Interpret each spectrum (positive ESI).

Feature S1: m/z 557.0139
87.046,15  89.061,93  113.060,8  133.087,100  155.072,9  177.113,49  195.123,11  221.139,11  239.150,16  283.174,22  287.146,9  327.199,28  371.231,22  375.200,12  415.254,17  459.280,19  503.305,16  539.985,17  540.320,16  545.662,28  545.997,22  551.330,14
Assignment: Fragments with one fitting formula: 89.061 C4H9O2+, 87.046 C4H7O2+. Possible markers: 89.061 (polyethylene glycol unit). No formula scored well. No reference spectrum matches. RT = 3.0 min

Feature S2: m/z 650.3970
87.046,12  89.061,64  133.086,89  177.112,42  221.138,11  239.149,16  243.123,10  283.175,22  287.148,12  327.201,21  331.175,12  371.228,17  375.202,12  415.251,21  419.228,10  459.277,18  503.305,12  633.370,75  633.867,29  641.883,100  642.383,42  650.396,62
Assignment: Fragments with one fitting formula: 89.061 C4H9O2+, 87.046 C4H7O2+. Possible markers: 89.061 (polyethylene glycol unit). No formula scored well. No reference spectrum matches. RT = 3.0 min

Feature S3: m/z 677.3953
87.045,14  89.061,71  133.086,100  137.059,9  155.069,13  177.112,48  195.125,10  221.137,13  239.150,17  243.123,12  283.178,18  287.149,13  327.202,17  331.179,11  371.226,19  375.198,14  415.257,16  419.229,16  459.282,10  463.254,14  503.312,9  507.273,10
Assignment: Fragments with one fitting formula: 89.061 C4H9O2+, 87.045 C4H7O2+. Possible markers: 89.061 (polyethylene glycol unit). No formula scored well. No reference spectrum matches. RT = 3.0 min

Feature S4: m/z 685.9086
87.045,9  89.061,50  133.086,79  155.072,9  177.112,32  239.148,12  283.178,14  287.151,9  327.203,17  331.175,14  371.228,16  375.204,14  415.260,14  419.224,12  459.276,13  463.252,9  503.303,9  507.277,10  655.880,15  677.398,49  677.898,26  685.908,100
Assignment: Fragments with one fitting formula: 89.061 C4H9O2+, 87.045 C4H7O2+. Possible markers: 89.061 (polyethylene glycol unit). No formula scored well. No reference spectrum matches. RT = 3.0 min

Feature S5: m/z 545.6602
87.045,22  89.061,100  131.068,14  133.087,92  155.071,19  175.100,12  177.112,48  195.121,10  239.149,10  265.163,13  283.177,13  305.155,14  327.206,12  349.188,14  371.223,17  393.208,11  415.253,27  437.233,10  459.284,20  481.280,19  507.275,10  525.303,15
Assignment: Fragments with one fitting formula: 89.061 C4H9O2+, 87.045 C4H7O2+. Possible markers: 89.061 (polyethylene glycol unit). No formula scored well. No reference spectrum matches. RT = 3.0 min

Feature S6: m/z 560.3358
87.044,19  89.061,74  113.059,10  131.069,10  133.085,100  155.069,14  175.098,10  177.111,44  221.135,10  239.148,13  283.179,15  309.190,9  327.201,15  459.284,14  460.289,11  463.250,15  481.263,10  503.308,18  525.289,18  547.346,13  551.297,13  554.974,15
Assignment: Fragments with one fitting formula: 89.061 C4H9O2+, 87.044 C4H7O2+. Possible markers: 89.061 (polyethylene glycol unit). No formula scored well. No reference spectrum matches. RT = 3.0 min

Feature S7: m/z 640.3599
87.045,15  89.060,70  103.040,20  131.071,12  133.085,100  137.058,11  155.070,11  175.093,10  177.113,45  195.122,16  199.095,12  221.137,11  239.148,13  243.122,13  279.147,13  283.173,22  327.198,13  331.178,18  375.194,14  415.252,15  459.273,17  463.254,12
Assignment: Fragments with one fitting formula: 89.060 C4H9O2+, 87.045 C4H7O2+. Possible markers: 89.060 (polyethylene glycol unit). No formula scored well. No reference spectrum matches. RT = 3.0 min

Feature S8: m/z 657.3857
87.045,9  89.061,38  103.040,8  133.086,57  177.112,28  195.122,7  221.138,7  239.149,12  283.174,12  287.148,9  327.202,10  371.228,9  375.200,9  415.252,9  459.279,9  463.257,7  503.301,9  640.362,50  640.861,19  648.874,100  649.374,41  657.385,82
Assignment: Precursor loses NH3 to 640.362. Fragments with one fitting formula: 103.040 C4H7O3+, 89.061 C4H9O2+, 87.045 C4H7O2+. Possible markers: 89.061 (polyethylene glycol unit). No formula scored well. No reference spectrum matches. RT = 3.0 min

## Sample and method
Organism or sample type: Homo sapiens
Acquired on: Q-Tof Premier
Study design: Serum metabolomics of human samples analysed by LC-MS on a Q-Tof Premier.
This injection: method: Q-Tof Premier; material: serum
Dataset: serum metabolomics
Accession: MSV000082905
